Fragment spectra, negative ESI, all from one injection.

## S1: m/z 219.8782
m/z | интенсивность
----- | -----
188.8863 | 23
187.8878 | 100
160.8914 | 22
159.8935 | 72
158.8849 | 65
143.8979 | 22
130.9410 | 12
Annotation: Reads as inorganic or metal-containing ion. (p = 0.80). Eluted at 1050 s. CE 21.5.

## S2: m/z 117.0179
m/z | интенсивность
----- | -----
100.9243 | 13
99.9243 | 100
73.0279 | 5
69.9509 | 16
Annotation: Reads as inorganic or metal-containing ion. (p = 0.80) The spectrum may be mixed. Eluted at 1050 s. CE 21.5.

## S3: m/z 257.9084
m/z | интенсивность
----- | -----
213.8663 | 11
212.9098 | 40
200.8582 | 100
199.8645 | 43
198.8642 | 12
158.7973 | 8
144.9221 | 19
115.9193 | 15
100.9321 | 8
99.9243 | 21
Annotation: Reads as inorganic or metal-containing ion. (p = 0.80). Eluted at 1050 s. CE 21.5.

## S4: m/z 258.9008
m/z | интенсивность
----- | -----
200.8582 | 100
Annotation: Reads as inorganic or metal-containing ion. This scan alone may not settle the call. (p = 0.78). Eluted at 1051 s. CE 21.5.

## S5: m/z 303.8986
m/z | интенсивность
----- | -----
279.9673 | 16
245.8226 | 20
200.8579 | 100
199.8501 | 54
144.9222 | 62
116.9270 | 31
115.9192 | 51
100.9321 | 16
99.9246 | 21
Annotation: Reads as inorganic or metal-containing ion. (p = 0.80). Eluted at 1051 s. CE 21.5.

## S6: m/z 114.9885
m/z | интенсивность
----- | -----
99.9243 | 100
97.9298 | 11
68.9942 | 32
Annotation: Reads as inorganic or metal-containing ion. This scan alone may not settle the call. (p = 0.78) The spectrum may be mixed. Eluted at 1051 s. CE 21.5.

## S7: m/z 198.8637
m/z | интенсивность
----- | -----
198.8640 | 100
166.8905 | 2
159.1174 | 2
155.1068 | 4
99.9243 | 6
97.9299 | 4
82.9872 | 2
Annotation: Reads as inorganic or metal-containing ion. (p = 0.80). Eluted at 1051 s. CE 21.5.

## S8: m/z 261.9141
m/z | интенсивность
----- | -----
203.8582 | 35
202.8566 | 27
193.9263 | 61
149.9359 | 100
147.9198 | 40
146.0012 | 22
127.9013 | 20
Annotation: Reads as inorganic or metal-containing ion. (p = 0.80). Eluted at 1052 s. CE 21.5.

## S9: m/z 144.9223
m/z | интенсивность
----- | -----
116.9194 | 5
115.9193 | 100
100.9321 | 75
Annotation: Reads as inorganic or metal-containing ion. (p = 0.80). Eluted at 1052 s. CE 21.5.

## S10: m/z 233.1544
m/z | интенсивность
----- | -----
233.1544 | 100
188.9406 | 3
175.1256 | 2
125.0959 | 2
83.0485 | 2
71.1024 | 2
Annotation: Reads as inorganic or metal-containing ion. This scan alone may not settle the call. (p = 0.78). Eluted at 1052 s. CE 21.5.

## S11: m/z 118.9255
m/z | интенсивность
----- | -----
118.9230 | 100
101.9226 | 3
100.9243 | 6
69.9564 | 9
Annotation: Reads as inorganic or metal-containing ion. (p = 0.80). Eluted at 1052 s. CE 21.5.

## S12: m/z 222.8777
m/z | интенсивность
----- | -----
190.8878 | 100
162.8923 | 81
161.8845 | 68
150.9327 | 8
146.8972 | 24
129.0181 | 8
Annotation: Reads as inorganic or metal-containing ion. (p = 0.80). Eluted at 1052 s. CE 21.5.

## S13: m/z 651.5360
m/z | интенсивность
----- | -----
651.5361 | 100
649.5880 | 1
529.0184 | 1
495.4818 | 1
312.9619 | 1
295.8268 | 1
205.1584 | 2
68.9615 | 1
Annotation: Tentative composition C43H71O4-. This scan alone may not settle the call. Eluted at 1052 s. CE 21.5.

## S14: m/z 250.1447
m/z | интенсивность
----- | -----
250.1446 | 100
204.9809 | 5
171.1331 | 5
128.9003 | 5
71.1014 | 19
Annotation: Reads as inorganic or metal-containing ion. This scan alone may not settle the call. (p = 0.78). Eluted at 1053 s. CE 21.5.

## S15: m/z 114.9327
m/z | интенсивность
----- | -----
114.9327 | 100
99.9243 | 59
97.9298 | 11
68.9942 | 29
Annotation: Reads as inorganic or metal-containing ion. This scan alone may not settle the call. (p = 0.78). Eluted at 1054 s. CE 21.5.

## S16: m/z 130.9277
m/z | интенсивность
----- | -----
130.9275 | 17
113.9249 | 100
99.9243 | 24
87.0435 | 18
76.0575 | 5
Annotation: Reads as inorganic or metal-containing ion. (p = 0.80). Eluted at 1054 s. CE 21.5.

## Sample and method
Source: Solanum lycopersicum
Acquired on: Thermo Q Exactive Plus Orbitrap
Material: roots
Method: C30 reversed phase, negative mode
Strain: Moneymaker
Extract: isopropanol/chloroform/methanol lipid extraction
Treatment: control (no waterlogging)
Dataset: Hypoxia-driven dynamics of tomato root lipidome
